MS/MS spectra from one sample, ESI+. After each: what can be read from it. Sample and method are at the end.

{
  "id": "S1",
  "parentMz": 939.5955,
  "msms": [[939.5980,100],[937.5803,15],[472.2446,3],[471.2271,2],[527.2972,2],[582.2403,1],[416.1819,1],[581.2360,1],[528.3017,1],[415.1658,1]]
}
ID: Tentative composition C56H84NaO10+. This ion alone may not settle the call. RT = 523 s

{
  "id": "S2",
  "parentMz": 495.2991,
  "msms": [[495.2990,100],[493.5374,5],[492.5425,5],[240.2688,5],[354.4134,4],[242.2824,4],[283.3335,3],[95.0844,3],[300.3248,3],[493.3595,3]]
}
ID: Ion formula C29H45NaO3P+; adduct and structure open. This ion alone may not settle the call. RT = 509 s

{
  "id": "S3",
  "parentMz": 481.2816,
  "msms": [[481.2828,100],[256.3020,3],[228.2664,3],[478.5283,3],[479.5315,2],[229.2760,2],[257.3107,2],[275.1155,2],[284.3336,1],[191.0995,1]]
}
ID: Tentative composition C28H43NaO3P+. This ion alone may not settle the call. RT = 511 s

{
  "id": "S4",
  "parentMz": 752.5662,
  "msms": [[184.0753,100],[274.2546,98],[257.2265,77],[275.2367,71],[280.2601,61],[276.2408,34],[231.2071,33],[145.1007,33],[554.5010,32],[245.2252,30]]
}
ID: By mass alone: 145.1007 C11H13+. No formula scored well. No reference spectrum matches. RT = 500 s

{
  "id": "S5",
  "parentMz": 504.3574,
  "msms": [[347.1794,100,"C20H28O3P+ (loss of C10H23N)"],[291.1139,72,"C16H20O3P+"],[348.1813,36],[235.0504,22],[403.2379,18],[292.1183,11],[236.0553,9],[321.1267,9],[404.2374,9,"C23H35NO3P+ (loss of C7H16)"],[445.3236,7]]
}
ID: [M+NH4]+ of C30H47O3P; best candidate, uncertain: bis(2,4-ditert-butylphenyl) ethyl phosphite, CCOP(Oc1ccc(C(C)(C)C)cc1C(C)(C)C)Oc1ccc(C(C)(C)C)cc1C(C)(C)C. A better scan would help confirm this. Estimated probability 0.57. RT = 511 s.
Candidates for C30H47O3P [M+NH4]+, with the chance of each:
bis(2,4-ditert-butylphenyl) ethyl phosphite, CCOP(Oc1ccc(C(C)(C)C)cc1C(C)(C)C)Oc1ccc(C(C)(C)C)cc1C(C)(C)C, p=0.57
other, p=0.43

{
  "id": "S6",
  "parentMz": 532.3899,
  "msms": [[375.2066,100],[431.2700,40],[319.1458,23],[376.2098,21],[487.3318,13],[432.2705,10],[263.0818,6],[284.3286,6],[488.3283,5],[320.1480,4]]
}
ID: Tentative composition C32H55NO3P+. A better scan would help confirm this. RT = 518 s

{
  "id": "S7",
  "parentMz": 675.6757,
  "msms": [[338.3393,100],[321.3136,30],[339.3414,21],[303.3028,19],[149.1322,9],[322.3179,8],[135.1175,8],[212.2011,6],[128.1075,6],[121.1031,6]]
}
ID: Ion formula C44H87N2O2+; adduct and structure open. This ion alone may not settle the call. RT = 506 s

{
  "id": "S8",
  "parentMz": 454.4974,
  "msms": [[300.3254,100,"C19H42NO+ (loss of C11H22)"],[301.3293,18],[452.5185,16],[282.3149,6,"C19H40N+ (loss of C11H24O)"]]
}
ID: Tentative composition C30H64NO+. Estimated probability 0.81. RT = 529 s

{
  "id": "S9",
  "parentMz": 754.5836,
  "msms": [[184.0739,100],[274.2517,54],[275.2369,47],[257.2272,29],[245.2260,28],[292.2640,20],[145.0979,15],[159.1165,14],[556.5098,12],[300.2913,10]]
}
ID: By mass alone: 159.1165 C12H15+. No formula scored well. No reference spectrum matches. RT = 509 s

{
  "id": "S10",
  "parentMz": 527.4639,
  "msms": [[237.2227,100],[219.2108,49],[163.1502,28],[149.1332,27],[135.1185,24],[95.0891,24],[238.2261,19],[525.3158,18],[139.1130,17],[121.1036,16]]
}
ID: By mass alone: 149.1332 C11H17+. Formula candidates: C32H63O5+ 0.21. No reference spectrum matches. RT = 522 s

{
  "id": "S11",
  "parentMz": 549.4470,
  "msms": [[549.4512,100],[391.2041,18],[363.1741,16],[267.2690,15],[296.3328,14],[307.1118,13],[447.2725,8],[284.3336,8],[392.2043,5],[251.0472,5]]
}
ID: Ion formula C32H62NaO5+; adduct and structure open. This ion alone may not settle the call. RT = 522 s

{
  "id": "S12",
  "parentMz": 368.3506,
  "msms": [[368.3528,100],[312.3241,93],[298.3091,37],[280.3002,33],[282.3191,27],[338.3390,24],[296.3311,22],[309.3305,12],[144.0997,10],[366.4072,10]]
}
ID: Tentative composition C23H46NO2+. A better scan would help confirm this. RT = 519 s

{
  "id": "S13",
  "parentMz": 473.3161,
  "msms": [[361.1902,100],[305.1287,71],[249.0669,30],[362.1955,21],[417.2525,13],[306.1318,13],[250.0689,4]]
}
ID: Formula candidates: C31H41N2O2+ 0.39. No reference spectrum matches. RT = 507 s

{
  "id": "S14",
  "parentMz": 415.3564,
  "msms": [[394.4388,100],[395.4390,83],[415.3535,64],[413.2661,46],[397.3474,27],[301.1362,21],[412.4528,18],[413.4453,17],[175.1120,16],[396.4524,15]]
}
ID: Neutral losses: H2O to 397.3474. No formula scored well. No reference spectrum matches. RT = 504 s

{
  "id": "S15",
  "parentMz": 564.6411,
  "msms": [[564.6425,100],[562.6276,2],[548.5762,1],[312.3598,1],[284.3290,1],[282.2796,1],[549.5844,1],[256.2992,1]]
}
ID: Ion formula C39H82N+; adduct and structure open. A better scan would help confirm this. RT = 511 s

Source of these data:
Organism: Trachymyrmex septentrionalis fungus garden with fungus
MS platform: maXis
Study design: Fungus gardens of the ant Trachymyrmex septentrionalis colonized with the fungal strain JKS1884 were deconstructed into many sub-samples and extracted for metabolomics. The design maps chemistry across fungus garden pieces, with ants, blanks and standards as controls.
This injection: method: C18 reverse phase, ESI positive, maXis Q-TOF; strain: JKS1884; material: fungus garden; extract: dichloromethane-methanol 2:1
Dataset: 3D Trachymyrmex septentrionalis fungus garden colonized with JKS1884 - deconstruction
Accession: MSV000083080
